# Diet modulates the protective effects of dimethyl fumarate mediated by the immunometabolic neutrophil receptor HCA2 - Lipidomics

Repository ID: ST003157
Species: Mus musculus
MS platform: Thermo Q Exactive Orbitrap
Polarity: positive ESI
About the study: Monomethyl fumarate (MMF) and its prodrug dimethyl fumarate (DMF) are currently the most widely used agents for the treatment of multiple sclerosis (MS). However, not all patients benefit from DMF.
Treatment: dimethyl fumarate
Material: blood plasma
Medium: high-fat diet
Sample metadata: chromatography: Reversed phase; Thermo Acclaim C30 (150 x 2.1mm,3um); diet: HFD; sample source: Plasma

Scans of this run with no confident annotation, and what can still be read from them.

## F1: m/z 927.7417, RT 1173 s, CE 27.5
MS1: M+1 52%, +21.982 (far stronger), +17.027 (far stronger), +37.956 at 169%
927.7408 72 C61H99O6+ (precursor)
623.5023 35 C41H67O4+
337.2749 94 C21H37O3+
287.2376 95 C20H31O+
285.2220 38 C20H29O+
269.2266 74 C20H29+
203.1804 84 C15H23+
185.1334 34 C14H17+
147.1175 35 C11H15+
133.1018 46 C10H13+
121.1018 55 C9H13+
119.0862 57 C9H11+
109.1018 38 C8H13+
107.0859 50 C8H11+
105.0701 44 C8H9+
95.0858 100 C7H11+
93.0703 50 C7H9+
91.9510 40
91.0545 52 C7H7+
81.0701 99 C6H9+
79.0546 35 C6H7+
67.0546 79 C5H7+
ID: Ion formula probably C61H99O6+.

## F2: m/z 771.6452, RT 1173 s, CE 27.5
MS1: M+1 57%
771.6487 100 C47H88NaO6+ (precursor)
571.4688 8 C35H64NaO4+
549.4891 9
521.4599 14
499.8765 6
489.3888 11 C29H54NaO4+
467.4103 20
347.3466 6
278.1762 6
237.8019 5
183.1749 6 C12H23O+
97.1016 5 C7H13+
95.0863 10 C7H11+
91.9545 11
91.9485 14
81.0702 8 C6H9+
71.0860 9 C5H11+
54.0196 5
ID: Likely formula C47H88O6 ([M+Na]+, ion C47H88NaO6+). Class: Glycerolipids. A better scan would help confirm this. Confidence 0.85.

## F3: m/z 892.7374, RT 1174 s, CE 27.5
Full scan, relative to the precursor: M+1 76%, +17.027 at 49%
725.1317 19
601.5224 26 C39H69O4+
343.9512 16
339.2893 17 C21H39O3+
230.1278 15
215.1805 18 C16H23+
203.1798 19 C15H23+
133.1016 29 C10H13+
131.0855 15 C10H11+
121.1019 26 C9H13+
109.1018 27 C8H13+
105.0880 14
97.1016 14 C7H13+
95.0858 39 C7H11+
93.0704 25 C7H9+
91.9506 100
83.0856 37 C6H11+
81.0702 37 C6H9+
71.0857 16 C5H11+
69.0700 18 C5H9+
67.0545 22 C5H7+
ID: Ion formula probably C57H98NO6+. Confidence 0.72.

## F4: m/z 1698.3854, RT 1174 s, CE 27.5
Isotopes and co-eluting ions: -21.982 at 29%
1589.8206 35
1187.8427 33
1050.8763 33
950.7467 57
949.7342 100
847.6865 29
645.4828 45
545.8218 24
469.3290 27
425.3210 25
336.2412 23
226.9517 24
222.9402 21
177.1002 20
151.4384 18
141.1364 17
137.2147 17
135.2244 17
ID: Ion formula probably C110H185O12+. Another ion of the same compound would help confirm this. Some main peaks are unassigned, so the spectrum may be mixed.

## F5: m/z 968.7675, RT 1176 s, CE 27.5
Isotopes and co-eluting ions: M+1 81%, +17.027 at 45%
900.7106 57 C58H94NO6+ loss of C5H8
623.5022 31 C41H67O4+
337.2749 26 C21H37O3+
203.1799 19 C15H23+
171.1170 19 C13H15+
159.1169 19 C12H15+
145.1013 20 C11H13+
133.1014 26 C10H13+
131.0861 24 C10H11+
129.0699 21 C10H9+
121.1014 16 C9H13+
119.0862 31 C9H11+
117.0703 24 C9H9+
109.1016 17 C8H13+
105.0701 22 C8H9+
95.0860 47 C7H11+
93.0702 24 C7H9+
91.9504 100
91.0547 45 C7H7+
81.0702 47 C6H9+
79.0547 25 C6H7+
67.0546 41 C5H7+
ID: Ion formula C63H102NO6+; adduct and structure open. Class: Glycerolipids. Confidence 1.00.

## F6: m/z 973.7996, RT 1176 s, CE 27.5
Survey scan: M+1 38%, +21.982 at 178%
223.0044 29
205.7793 30
203.1804 35 C15H23+
146.1827 25
133.1011 33 C10H13+
119.0863 37 C9H11+
107.0857 32 C8H11+
105.8485 27
103.1310 23
95.0859 53 C7H11+
95.0148 22
93.0702 45 C7H9+
91.9527 100
91.0546 48 C7H7+
85.8970 21
81.0702 76 C6H9+
79.0545 26 C6H7+
ID: Ion formula probably C62H105N2O6+. Another ion of the same compound would help confirm this. Confidence 0.58.

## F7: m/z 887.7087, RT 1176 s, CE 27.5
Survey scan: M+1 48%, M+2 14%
887.7155 100 C56H96NaO6+ (precursor)
621.4855 22
607.9703 12
607.4692 26
585.4892 23
447.1538 11
247.7424 10
109.1020 10 C8H13+
91.9549 23
91.9487 28
81.0698 15 C6H9+
ID: Ion formula C56H96NaO6+; adduct and structure open. Class: Glycerolipids. Another ion of the same compound would help confirm this. Confidence 0.93.

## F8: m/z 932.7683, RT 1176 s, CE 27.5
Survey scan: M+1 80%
611.5073 35 C40H67O4+
337.2747 73 C21H37O3+
203.1810 49 C15H23+
189.1653 26 C14H21+
161.1334 29 C12H17+
147.1174 32 C11H15+
135.1183 31 C10H15+
133.1016 32 C10H13+
123.1176 44 C9H15+
121.1019 45 C9H13+
119.0860 27 C9H11+
109.1019 57 C8H13+
107.0861 28 C8H11+
105.0703 32 C8H9+
95.0858 69 C7H11+
93.0706 57 C7H9+
91.9486 42
91.0548 52 C7H7+
81.0701 100 C6H9+
79.0547 26 C6H7+
69.0703 25 C5H9+
67.0548 52 C5H7+
ID: Ion formula probably C60H102NO6+.

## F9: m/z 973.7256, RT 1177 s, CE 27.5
973.7115 52
338.3681 26
288.2419 24
204.1840 25
134.1049 27
133.1013 26 C10H13+
131.0861 29 C10H11+
121.1017 37 C9H13+
119.0863 35 C9H11+
114.0354 28
109.1019 25 C8H13+
105.0702 31 C8H9+
100.8883 21
95.0860 74 C7H11+
93.0702 42 C7H9+
92.0581 21
91.9510 100
91.0549 35 C7H7+
81.0701 80 C6H9+
79.0545 29 C6H7+
68.0580 23
ID: Ion formula C63H98NaO6+; adduct and structure open. Class: Glycerolipids. Another ion of the same compound would help confirm this. Confidence 0.98. The spectrum may be mixed.

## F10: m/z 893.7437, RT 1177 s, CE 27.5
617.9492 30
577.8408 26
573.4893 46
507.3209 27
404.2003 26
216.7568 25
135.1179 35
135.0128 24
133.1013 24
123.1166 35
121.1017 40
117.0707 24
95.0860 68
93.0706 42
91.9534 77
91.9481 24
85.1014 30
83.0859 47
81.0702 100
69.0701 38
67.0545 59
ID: Ion formula probably C57H98NO6+.

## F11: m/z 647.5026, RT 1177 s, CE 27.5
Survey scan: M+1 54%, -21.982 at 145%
641.0930 38
502.4052 45
295.1624 43
198.9136 35
119.0857 55 C9H11+
111.1174 34 C8H15+
105.0704 42 C8H9+
97.1013 44 C7H13+
95.0860 40 C7H11+
91.9541 100
91.9483 72
91.0545 45 C7H7+
85.1015 55 C6H13+
83.0858 44 C6H11+
81.0701 49 C6H9+
69.0700 48 C5H9+
67.0547 52 C5H7+
57.0703 42 C4H9+
ID: Ion formula probably C43H67O4+. A better scan would help confirm this. Confidence 0.86.

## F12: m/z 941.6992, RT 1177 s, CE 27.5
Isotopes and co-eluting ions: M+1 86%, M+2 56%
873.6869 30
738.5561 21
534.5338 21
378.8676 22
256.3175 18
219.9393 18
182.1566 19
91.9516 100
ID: Ion formula probably C59H98KO6+. Another ion of the same compound would help confirm this. Some main peaks are unassigned, so the spectrum may be mixed.

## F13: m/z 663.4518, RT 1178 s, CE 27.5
607.3915 12 C38H56O4P+ loss of C4H8
591.4634 8
551.3298 54 C34H48O4P+
495.2678 100 C30H40O4P+
439.2041 19 C26H32O4P+
434.1456 7
172.0927 7
138.0798 7
91.9534 30
91.9473 9
57.0704 8 C4H9+
ID: Likely Tris(2,4-di-tert-butylphenyl)phosphate, CC(C)(C)c1ccc(OP(=O)(Oc2ccc(C(C)(C)C)cc2C(C)(C)C)Oc2ccc(C(C)(C)C)cc2C(C)(C)C)c(C(C)(C)C)c1 or a close isomer (C42H63O4P, [M+H]+). Class: Organic phosphoric acids and derivatives. Confidence 0.73.
Candidates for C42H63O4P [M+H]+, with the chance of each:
- Tris(2,4-di-tert-butylphenyl)phosphate, CC(C)(C)c1ccc(OP(=O)(Oc2ccc(C(C)(C)C)cc2C(C)(C)C)Oc2ccc(C(C)(C)C)cc2C(C)(C)C)c(C(C)(C)C)c1, p=47%
- tris(3,5-ditert-butylphenyl) phosphate, CC(C)(C)c1cc(OP(=O)(Oc2cc(C(C)(C)C)cc(C(C)(C)C)c2)Oc2cc(C(C)(C)C)cc(C(C)(C)C)c2)cc(C(C)(C)C)c1, p=4%
- something else, p=49%

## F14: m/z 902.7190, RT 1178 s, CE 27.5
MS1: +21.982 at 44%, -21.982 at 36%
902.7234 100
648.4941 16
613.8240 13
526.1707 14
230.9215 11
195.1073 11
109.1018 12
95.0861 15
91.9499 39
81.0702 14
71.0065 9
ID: Fragments with one fitting formula: 109.1018 C8H13+, 95.0861 C7H11+, 81.0702 C6H9+. No formula scored well. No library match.

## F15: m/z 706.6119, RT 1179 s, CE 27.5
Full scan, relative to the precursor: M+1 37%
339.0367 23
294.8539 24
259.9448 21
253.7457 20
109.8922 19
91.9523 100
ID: Ion formula probably C47H80NO3+. Another ion of the same compound would help confirm this. Some main peaks are unassigned, so the spectrum may be mixed.

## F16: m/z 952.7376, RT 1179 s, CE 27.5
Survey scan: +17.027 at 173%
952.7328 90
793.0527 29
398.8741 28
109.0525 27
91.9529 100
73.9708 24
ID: Ion formula probably C60H99NNaO6+. Another ion of the same compound would help confirm this. Some main peaks are unassigned, so the spectrum may be mixed.

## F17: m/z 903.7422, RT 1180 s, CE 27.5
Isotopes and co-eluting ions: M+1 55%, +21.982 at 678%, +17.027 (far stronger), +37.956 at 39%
903.7443 43 C59H99O6+ (precursor)
623.5060 27 C41H67O4+
599.5044 38 C39H67O4+
337.2747 74 C21H37O3+
287.2378 100 C20H31O+
269.2270 74 C20H29+
203.1799 52 C15H23+
189.1644 33 C14H21+
135.1173 28 C10H15+
133.1016 41 C10H13+
123.1173 30 C9H15+
121.1016 34 C9H13+
119.0859 27 C9H11+
109.1015 46 C8H13+
107.0860 27 C8H11+
95.0858 89 C7H11+
93.0700 27 C7H9+
91.9516 33
83.0858 27 C6H11+
81.0702 86 C6H9+
69.0701 27 C5H9+
67.0546 55 C5H7+
ID: Ion formula probably C59H99O6+.

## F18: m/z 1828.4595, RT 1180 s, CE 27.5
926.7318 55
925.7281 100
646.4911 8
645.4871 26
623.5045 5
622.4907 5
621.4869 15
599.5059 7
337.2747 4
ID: Ion formula C118H196NaO12+; adduct and structure open. Another ion of the same compound would help confirm this. Some main peaks are unassigned, so the spectrum may be mixed.

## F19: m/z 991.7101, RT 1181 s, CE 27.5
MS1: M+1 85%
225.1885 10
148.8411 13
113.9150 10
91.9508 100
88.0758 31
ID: Ion formula probably C63H100KO6+. Another ion of the same compound would help confirm this. Some main peaks are unassigned, so the spectrum may be mixed.

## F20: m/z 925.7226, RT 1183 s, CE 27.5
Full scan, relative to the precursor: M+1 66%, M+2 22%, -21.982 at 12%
925.7283 100 C59H98NaO6+ (precursor)
645.4869 34
623.5035 8
621.4869 24
599.5063 15
337.2743 9
327.2325 5
263.2393 5 C18H31O+
133.1018 3 C10H13+
123.1177 3 C9H15+
121.1021 4 C9H13+
119.0864 4 C9H11+
109.1021 4 C8H13+
107.0860 3 C8H11+
102.8593 4
95.0858 9 C7H11+
93.0704 3 C7H9+
91.9523 5
91.0548 3 C7H7+
83.0860 3 C6H11+
81.0700 9 C6H9+
67.0547 5 C5H7+
ID: Ion formula probably C59H98NaO6+.

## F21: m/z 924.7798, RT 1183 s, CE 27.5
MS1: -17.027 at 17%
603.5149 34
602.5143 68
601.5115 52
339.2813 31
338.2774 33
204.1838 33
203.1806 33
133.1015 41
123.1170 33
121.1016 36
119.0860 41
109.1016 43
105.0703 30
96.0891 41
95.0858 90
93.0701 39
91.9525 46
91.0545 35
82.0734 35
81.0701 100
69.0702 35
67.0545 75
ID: Fragments with one fitting formula: 133.1015 C10H13+, 123.1170 C9H15+, 121.1016 C9H13+, 119.0860 C9H11+, 109.1016 C8H13+, 105.0703 C8H9+, 95.0858 C7H11+, 93.0701 C7H9+, 91.0545 C7H7+, 81.0701 C6H9+, 69.0702 C5H9+, 67.0545 C5H7+. Commonly read as 91.0545 (benzyl or tropylium), though other structures fit. No formula scored well. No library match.

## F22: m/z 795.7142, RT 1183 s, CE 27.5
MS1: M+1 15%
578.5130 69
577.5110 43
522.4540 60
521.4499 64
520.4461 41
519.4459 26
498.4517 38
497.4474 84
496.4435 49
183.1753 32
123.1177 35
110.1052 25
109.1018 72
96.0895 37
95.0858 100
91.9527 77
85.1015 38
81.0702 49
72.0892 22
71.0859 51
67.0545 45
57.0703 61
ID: Fragments with one fitting formula: 123.1177 C9H15+, 109.1018 C8H13+, 95.0858 C7H11+, 85.1015 C6H13+, 81.0702 C6H9+, 71.0859 C5H11+, 67.0545 C5H7+, 57.0703 C4H9+. No formula scored well. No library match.
